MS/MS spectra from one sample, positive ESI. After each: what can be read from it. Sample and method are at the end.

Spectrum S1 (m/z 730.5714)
> 122.1055	9
> 147.1151	7
> 148.0919	5
> 184.0757	100 C12H10NO+
> 185.0820	6
> 195.1217	6
> 226.9442	5
> 245.2241	5
> 271.1325	7
> 276.2609	5
> 296.2898	6
> 335.1448	4
> 337.2819	8
> 338.2755	7
> 397.7503	3
> 426.9939	5
> 444.9982	5
> 467.3705	3
> 469.2142	4
> 514.9346	6
> 527.7072	7
> 589.5500	12
> 590.4199	6 C31H61NO7P+
> 590.5304	12 C34H73NO4P+
> 590.5699	5
> 603.4734	4 C34H68O6P+
> 637.3279	5
> 687.0188	5
> 690.9574	5
> 726.4307	5
Result: Tentative composition C41H81NO7P+. Likely class: Glycerophospholipids. Confidence 0.80. Retention time: 450 s.

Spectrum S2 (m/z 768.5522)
> 104.0597	8
> 133.1011	8 C10H13+
> 140.0441	9
> 184.0756	100 C12H10NO+
> 185.0793	10
> 195.0048	10 C5H8O6P+
> 205.0801	11
> 252.8000	10
> 274.9686	7
> 309.0029	6
> 309.9121	10
> 321.2017	10
> 321.8907	8
> 326.3793	4 C22H48N+
> 338.2653	10
> 370.1885	9
> 378.9823	6
> 395.1270	6
> 456.1725	4
> 535.4907	5 C38H63O+
> 547.9785	5
> 551.4995	8
> 573.4865	13 C37H65O4+
> 575.4790	7
> 610.8803	5
> 687.0312	4
> 710.4818	6 C39H69NO8P+
> 711.5292	8 C41H76O7P+
> 728.9842	5
> 765.5960	5
> 766.3579	9
> 768.5504	8 C43H79NO8P+ precursor
Result: Tentative composition C43H79NO8P+. Retention time: 455 s.

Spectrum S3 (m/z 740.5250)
> 95.0907	17
> 107.0858	14 C8H11+
> 123.1166	11 C9H15+
> 125.0314	15
> 140.0664	10
> 161.1342	22
> 164.0059	18
> 175.1512	15
> 184.0754	15 C12H10NO+
> 189.0590	9
> 189.1634	12 C14H21+
> 193.1579	19 C13H21O+
> 207.1234	10 C9H19O5+
> 207.1719	12
> 235.2619	14
> 246.2279	9
> 261.1095	11 C8H22O7P+
> 261.2129	12
> 263.2412	26
> 306.2789	9 C20H36NO+
> 319.1678	8
> 340.2854	10 C20H38NO3+
> 393.0176	8
> 412.1432	12
> 442.1460	17
> 542.0737	11
> 575.4901	11
> 577.5197	13 C37H69O4+
> 591.0040	10
> 599.5057	100 C39H67O4+
> 600.4218	12
> 600.5063	44
> 600.6757	14
> 601.5272	28
> 602.5417	17
> 603.5311	37
Result: Tentative composition C41H75NO8P+. Likely class: Glycerophospholipids. Confidence 0.81. Retention time: 459 s.

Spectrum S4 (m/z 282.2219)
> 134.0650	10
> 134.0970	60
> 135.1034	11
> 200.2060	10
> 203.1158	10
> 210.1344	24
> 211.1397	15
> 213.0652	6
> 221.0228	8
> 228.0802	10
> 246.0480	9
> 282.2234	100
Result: Tentative composition C20H28N+. Retention time: 459 s.

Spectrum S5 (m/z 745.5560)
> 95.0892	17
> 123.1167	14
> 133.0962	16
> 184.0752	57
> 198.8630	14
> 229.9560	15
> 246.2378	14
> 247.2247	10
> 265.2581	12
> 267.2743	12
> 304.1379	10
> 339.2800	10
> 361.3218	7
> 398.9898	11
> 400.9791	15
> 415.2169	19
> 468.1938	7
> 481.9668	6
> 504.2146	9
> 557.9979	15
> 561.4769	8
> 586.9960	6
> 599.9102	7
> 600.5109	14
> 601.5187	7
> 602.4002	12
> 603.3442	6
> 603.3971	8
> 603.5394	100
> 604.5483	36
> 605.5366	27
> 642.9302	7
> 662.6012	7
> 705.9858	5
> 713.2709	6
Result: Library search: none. No confident formula. Fragments with one fitting formula: 133.0962 C5H13N2O2+, 123.1167 C9H15+. Retention time: 461 s.

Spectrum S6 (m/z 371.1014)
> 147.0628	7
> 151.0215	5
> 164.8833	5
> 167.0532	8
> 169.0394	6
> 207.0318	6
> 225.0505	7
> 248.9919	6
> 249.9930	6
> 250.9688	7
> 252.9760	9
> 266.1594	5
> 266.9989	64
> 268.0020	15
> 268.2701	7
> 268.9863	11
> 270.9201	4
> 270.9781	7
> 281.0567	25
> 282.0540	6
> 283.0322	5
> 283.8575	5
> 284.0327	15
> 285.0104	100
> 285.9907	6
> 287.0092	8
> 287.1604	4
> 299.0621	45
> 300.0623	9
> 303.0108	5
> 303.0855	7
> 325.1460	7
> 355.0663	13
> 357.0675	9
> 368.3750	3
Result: Reads as siloxane background ion. A better scan would help confirm this. Confidence 0.93. Retention time: 465 s.

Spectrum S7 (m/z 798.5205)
> 95.0828	8
> 102.0552	10 C4H8NO2+
> 107.0872	16
> 125.0081	8 C2H5O6+
> 137.1221	9
> 161.1346	12
> 163.1646	8
> 184.0490	10
> 184.0733	100 C5H15NO4P+
> 185.0770	8
> 191.1803	12 C14H23+
> 203.1790	12 C15H23+
> 263.2398	10
> 339.2892	8 C21H39O3+
> 536.5271	8
> 538.5225	7 C34H68NO3+
> 575.5062	8 C37H67O4+
> 589.5107	15
> 589.5652	7
> 599.5140	87 C36H72O4P+
> 600.5095	35 C35H71NO4P+
> 602.3920	8
> 602.5452	9
> 621.4835	8
> 624.5118	8 C37H71NO4P+
> 625.5331	10 C38H74O4P+
> 667.5198	8
> 678.4832	13 C39H69NO6P+
> 708.1343	9
> 740.4310	9
> 745.4718	17
> 746.4930	10 C39H73NO10P+
> 750.4316	8
> 753.3422	8
> 761.4451	10
> 795.3295	8
Result: Likely formula C43H76NO10P ([M+H]+, ion C43H77NO10P+). Likely class: Glycerophospholipids. A better scan would help confirm this. Confidence 0.79. Retention time: 483 s.

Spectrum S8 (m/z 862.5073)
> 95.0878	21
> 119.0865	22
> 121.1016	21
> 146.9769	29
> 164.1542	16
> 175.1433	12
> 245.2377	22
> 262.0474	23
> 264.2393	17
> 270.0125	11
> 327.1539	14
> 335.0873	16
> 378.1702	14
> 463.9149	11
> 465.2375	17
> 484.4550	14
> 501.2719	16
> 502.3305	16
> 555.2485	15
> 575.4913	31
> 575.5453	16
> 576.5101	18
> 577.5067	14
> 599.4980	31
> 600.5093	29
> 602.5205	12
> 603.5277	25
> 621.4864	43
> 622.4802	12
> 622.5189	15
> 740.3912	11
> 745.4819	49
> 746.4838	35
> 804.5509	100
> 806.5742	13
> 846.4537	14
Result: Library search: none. No confident formula. Fragments with one fitting formula: 121.1016 C9H13+, 119.0865 C9H11+. Retention time: 484 s.

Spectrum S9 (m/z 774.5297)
> 121.0806	14
> 184.0753	100 C12H10NO+
> 185.0121	6
> 185.0584	7
> 185.0806	14
> 194.0385	4
> 259.9332	14
> 263.2117	6
> 295.2565	10
> 327.3002	10
> 350.2686	8 C21H36NO3+
> 385.1283	7
> 418.0923	5
> 458.7302	12
> 479.3351	4
> 523.4481	6 C29H64O5P+
> 565.4816	10 C35H65O5+
> 573.4821	7
> 575.4763	16
> 576.5129	11
> 586.2842	5
> 589.5237	11 C38H69O4+
> 591.4992	11 C37H67O5+
> 630.5588	8
> 745.4822	7
> 760.4579	6
> 771.3577	13
Result: Probably PS 35:2, C41H76NO10P, as [M+H]+. Confidence 0.74. Retention time: 485 s.

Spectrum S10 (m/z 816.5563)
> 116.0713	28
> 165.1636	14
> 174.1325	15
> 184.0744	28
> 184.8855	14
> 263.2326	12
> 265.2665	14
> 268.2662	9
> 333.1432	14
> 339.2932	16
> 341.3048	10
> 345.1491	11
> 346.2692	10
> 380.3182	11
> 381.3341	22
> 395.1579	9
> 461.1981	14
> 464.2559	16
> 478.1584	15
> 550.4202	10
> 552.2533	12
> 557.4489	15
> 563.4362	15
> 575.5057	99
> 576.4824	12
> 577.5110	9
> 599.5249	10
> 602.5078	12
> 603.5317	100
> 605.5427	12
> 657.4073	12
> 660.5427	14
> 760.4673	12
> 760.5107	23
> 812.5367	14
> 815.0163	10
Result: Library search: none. No confident formula. Fragments with one fitting formula: 165.1636 C12H21+, 116.0713 C5H10NO2+. Retention time: 500 s.

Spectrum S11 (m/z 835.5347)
> 95.0853	16 C7H11+
> 99.0780	15
> 111.0792	13
> 118.0865	18
> 128.1143	14
> 160.0627	9
> 184.0741	15 C9H12O4+•
> 202.1429	11
> 211.9171	18
> 228.9103	13
> 239.2411	17
> 245.2302	10
> 246.9017	11
> 260.9589	9
> 263.2357	10 C18H31O+
> 277.2184	11 C18H29O2+
> 319.2662	11
> 329.0754	17
> 339.3034	12 C25H39+
> 378.6511	11
> 442.1610	11
> 452.1674	17
> 489.2317	11
> 490.1350	10
> 550.5428	10
> 565.1687	13
> 573.5122	11
> 575.5007	100 C37H67O4+
> 576.4973	52
> 577.4946	13
> 603.5521	10
> 745.3743	17
> 785.4001	12
> 802.3948	10
> 820.4272	11
> 833.8539	10
Result: Likely formula C43H79O13P ([M+H]+, ion C43H80O13P+). Likely class: Glycerophospholipids. Confidence 0.72. Retention time: 504 s.

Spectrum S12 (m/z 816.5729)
> 95.0786	14
> 101.0747	9
> 116.0669	24
> 121.1036	22
> 123.1176	8 C9H15+
> 123.1400	11
> 125.1294	7
> 135.0832	12
> 137.1323	11 C10H17+
> 148.1132	7 C10H14N+
> 173.0794	7
> 184.0712	29
> 220.2189	10
> 245.2388	7
> 247.2459	8
> 251.9623	7
> 263.9567	8
> 265.1135	8
> 265.2503	8
> 267.2770	12
> 292.8818	7
> 313.2803	10
> 343.2668	7
> 362.1899	7
> 413.1860	11 C24H30O4P+
> 501.1741	10
> 502.2155	7
> 550.4338	7
> 552.3290	8 C26H51NO9P+
> 575.5027	20 C37H67O4+
> 576.5067	12
> 576.5413	8
> 599.4944	12 C38H65NO4+•
> 603.5370	100 C39H71O4+
> 604.5352	79
> 605.5383	29
Result: Likely formula C44H82NO10P ([M+H]+, ion C44H83NO10P+). Likely class: Glycerophospholipids. Confidence 0.74. Retention time: 516 s.
Chance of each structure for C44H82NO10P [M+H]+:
- CCCCCC=CCC=CCCCCCCCC(=O)OC(COC(=O)CCCCCCCCCCCCCCCCC)COP(=O)(O)OCCNC(C)C(=O)O: 9%
- CCCCCCCCC=CCCCCCCCC(=O)OCC(COP(=O)(O)OCCNC(=O)OCC)OC(=O)CCCCCCCC=CCCCCCCCC: 8%
- not listed: 83%

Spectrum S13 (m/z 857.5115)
> 156.0621	10
> 173.1388	18
> 189.0506	11
> 204.8961	13
> 253.2213	10
> 262.2634	11
> 280.0237	25 C12H8O8+•
> 283.0189	100 C6H13NaO9P+
> 284.0074	7
> 376.3247	12
> 451.0260	10
> 507.2976	13 C28H43O8+
> 525.0215	8
> 551.5464	4
> 569.0674	5
> 575.5208	17
> 576.4801	7
> 577.4913	15
> 597.4807	6
> 599.5005	11
> 607.2296	6
> 607.3556	8 C28H57NaO10P+
> 689.4352	6
> 717.3720	6
> 738.4095	7
> 775.9456	8
> 855.7612	9
Result: Probably PI 34:2, C43H79O13P, as [M+Na]+. Confidence 0.74. Retention time: 558 s.

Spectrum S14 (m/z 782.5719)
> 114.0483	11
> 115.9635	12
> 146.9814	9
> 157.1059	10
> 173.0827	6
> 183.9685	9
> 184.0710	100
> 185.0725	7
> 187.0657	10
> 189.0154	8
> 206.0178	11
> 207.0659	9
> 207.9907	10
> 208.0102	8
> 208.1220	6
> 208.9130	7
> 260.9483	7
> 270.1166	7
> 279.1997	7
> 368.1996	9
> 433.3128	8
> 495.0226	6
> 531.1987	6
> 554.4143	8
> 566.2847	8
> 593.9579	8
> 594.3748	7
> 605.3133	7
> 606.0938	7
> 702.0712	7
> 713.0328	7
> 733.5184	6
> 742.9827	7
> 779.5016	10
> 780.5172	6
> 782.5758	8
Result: Tentative composition C44H81NO8P+. Retention time: 615 s.

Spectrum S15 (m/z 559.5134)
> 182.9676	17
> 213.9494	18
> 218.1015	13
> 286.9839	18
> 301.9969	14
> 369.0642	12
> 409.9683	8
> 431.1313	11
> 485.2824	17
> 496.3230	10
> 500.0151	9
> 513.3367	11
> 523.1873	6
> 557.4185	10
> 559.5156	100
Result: Tentative composition C34H68N2NaO2+. Another ion of the same compound would help confirm this. Retention time: 657 s.

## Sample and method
Instrument: maXis
Sample: run type: blank; method: UPLC C18 reversed phase, maXis Q-TOF, ESI positive
Project: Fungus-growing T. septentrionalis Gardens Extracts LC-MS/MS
Keywords: Trachymyrmex septentrionalis
